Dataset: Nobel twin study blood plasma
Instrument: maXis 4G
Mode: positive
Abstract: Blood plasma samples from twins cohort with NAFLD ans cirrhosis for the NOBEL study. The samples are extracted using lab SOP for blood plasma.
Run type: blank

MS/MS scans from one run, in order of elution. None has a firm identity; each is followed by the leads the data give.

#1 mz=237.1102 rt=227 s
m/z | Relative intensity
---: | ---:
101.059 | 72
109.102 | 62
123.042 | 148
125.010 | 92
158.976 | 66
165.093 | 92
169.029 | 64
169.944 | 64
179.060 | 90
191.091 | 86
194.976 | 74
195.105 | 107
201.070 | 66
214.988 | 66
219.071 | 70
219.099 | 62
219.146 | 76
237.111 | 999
Neutral losses: H2O to 219.099. By mass alone: 109.102 C8H13+. Formula: undetermined. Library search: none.

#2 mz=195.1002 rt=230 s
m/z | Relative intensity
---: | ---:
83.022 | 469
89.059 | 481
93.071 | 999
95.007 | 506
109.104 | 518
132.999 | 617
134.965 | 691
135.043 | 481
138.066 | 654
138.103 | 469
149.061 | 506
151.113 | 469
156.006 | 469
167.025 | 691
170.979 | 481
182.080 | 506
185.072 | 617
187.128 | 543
By mass alone: 138.066 C6H8N3O+. Formula: undetermined. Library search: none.

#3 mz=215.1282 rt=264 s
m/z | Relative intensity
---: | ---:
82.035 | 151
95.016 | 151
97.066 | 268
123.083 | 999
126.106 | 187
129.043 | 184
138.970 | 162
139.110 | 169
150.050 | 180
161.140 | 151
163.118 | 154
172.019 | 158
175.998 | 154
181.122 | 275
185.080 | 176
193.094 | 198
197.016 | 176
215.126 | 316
Best ion formula, uncertain: C11H19O4+. This spectrum alone may not be enough to confirm it. Much of the strong signal is not assigned to this ion.

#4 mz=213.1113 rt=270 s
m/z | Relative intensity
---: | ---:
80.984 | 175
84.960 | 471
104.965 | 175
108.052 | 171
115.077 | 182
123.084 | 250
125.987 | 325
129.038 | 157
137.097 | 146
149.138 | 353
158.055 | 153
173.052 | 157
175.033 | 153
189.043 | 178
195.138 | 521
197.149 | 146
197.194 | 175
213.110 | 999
Formula: undetermined. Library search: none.

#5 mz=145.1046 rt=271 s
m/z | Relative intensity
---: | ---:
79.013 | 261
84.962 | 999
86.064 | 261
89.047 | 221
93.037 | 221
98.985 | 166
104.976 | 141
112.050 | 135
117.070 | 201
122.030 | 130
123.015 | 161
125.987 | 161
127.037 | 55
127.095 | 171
Neutral losses: H2O to 127.095. Formula: undetermined. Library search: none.

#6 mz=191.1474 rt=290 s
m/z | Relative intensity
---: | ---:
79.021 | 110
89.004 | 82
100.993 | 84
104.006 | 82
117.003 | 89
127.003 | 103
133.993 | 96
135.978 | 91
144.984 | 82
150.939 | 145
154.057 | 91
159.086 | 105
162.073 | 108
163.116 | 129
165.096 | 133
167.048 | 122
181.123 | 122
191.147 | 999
Neutral losses: C2H4 to 163.116. Formula: undetermined. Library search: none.

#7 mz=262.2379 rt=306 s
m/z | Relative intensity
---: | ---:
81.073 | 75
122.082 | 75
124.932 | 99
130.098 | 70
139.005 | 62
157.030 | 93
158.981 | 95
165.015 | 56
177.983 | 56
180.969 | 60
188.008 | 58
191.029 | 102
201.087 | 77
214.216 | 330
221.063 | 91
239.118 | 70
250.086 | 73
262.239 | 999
Best ion formula, uncertain: C14H32NO3+.

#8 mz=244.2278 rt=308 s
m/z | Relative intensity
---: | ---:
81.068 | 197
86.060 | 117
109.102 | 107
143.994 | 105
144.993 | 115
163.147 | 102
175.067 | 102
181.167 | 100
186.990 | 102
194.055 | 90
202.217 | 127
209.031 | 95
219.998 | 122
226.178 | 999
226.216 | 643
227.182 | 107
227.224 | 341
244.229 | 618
Neutral losses: C2H2O to 202.217. By mass alone: 86.060 C4H8NO+. Formula: undetermined. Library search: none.

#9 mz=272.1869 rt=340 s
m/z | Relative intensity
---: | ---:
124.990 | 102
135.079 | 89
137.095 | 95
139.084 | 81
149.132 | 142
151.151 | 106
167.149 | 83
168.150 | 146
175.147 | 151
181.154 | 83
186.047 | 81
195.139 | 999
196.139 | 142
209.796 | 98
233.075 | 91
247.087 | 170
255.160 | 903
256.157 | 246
Neutral losses: NH3 to 255.160. By mass alone: 149.132 C11H17+. Candidate ion formulas, none certain: C14H26NO4+, score 0.46. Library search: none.

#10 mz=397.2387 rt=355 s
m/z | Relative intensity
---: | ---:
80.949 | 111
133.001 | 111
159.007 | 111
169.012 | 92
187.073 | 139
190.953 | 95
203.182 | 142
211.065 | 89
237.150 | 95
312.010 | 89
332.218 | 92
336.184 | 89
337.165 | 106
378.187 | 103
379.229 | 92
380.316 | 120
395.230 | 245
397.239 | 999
Neutral losses: H2O to 379.229. Formula: undetermined. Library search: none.

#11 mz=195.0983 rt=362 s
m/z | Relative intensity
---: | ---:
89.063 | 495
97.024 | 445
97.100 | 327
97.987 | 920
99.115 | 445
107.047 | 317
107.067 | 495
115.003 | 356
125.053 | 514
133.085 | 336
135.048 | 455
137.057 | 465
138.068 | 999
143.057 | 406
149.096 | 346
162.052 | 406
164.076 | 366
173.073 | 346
Formula: undetermined. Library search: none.

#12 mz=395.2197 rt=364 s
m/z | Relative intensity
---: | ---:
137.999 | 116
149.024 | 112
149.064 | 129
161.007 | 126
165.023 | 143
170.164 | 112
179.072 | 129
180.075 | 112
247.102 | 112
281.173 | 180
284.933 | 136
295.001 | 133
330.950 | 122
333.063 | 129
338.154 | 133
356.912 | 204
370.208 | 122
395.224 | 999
By mass alone: 170.164 C9H20N3+. Formula: undetermined. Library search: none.

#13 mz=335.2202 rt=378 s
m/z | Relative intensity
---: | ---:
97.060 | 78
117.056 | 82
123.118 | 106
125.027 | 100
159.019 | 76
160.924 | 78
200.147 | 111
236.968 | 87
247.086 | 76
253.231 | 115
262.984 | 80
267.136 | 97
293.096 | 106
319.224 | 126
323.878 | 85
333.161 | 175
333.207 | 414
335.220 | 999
Best ion formula, uncertain: C20H31O4+. This scan alone may not settle the call.

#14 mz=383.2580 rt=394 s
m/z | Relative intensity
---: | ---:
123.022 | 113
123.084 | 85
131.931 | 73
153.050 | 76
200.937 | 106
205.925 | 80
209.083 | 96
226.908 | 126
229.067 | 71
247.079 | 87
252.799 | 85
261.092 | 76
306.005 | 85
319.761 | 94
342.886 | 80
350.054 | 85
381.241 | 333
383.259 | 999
Best ion formula, uncertain: C25H35O3+.

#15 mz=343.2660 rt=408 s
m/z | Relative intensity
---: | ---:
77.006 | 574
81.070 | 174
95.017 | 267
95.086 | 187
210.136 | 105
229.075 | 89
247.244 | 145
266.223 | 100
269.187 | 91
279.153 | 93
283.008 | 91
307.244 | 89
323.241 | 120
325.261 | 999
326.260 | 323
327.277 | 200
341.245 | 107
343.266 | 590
By mass alone: 95.086 C7H11+, 81.070 C6H9+. Formula: undetermined. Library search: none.

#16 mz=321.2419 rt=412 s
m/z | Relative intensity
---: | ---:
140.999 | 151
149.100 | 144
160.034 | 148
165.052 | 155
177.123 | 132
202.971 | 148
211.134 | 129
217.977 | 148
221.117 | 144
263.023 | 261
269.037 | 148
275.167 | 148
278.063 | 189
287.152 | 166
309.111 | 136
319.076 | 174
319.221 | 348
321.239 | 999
Formula: undetermined. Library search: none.

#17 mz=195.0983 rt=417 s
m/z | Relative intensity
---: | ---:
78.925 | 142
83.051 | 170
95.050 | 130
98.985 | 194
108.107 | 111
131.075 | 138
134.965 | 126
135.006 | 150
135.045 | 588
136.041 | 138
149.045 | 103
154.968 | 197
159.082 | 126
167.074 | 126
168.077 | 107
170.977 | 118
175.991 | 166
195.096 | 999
Formula: undetermined. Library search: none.

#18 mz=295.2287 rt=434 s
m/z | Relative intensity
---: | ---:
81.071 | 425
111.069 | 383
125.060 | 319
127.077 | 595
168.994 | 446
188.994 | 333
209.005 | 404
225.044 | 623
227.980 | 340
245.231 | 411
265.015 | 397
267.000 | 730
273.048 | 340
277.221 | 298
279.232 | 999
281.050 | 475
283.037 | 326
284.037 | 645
Best ion formula, uncertain: C18H31O3+. This scan alone may not settle the call. Much of the strong signal is not assigned to this ion.

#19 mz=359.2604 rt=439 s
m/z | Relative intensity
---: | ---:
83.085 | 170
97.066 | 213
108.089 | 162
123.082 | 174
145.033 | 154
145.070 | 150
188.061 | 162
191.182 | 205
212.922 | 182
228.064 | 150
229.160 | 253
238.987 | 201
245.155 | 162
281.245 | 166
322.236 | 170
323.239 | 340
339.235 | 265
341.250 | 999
Neutral losses: H2O to 341.250, 2 H2O to 323.239. By mass alone: 83.085 C6H11+. Candidate ion formulas, none certain: C20H39O3S+, score 0.18. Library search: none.

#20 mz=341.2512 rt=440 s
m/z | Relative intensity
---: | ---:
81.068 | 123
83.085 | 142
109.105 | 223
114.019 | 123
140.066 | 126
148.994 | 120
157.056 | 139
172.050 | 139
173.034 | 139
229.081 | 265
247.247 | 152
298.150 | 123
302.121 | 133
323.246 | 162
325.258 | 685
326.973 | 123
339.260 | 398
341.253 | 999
By mass alone: 114.019 C4H4NO3+. Formula: undetermined. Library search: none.

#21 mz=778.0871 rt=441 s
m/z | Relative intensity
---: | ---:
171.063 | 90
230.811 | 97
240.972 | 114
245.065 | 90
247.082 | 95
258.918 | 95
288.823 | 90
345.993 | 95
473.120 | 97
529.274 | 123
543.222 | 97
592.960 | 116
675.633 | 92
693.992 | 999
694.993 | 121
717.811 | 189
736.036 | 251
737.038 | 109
Formula: undetermined. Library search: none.

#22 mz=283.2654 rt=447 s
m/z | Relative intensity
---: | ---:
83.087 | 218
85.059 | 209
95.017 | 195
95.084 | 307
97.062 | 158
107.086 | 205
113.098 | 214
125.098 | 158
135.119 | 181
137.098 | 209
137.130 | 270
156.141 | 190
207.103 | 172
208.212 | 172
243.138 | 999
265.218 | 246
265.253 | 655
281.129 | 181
Formula: undetermined. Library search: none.

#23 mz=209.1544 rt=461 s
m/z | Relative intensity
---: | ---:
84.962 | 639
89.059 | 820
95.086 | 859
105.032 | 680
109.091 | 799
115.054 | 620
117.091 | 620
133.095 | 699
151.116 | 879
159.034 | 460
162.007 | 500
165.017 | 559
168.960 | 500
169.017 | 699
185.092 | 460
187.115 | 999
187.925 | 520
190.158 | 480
By mass alone: 89.059 C4H9O2+. Formula: undetermined. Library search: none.

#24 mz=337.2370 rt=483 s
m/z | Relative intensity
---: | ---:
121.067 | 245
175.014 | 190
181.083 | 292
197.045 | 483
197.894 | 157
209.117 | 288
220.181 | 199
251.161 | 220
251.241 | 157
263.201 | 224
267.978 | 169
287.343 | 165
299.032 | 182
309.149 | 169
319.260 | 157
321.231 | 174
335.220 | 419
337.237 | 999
Best ion formula, uncertain: C20H33O4+. Much of the strong signal is not assigned to this ion.

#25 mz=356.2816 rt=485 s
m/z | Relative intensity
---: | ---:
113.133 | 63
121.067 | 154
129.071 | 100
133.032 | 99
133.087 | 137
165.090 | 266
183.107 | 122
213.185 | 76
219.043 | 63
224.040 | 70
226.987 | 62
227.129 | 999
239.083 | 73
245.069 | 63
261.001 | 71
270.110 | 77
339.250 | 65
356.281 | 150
By mass alone: 129.071 C10H9+, 113.133 C8H17+. Formula: undetermined. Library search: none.
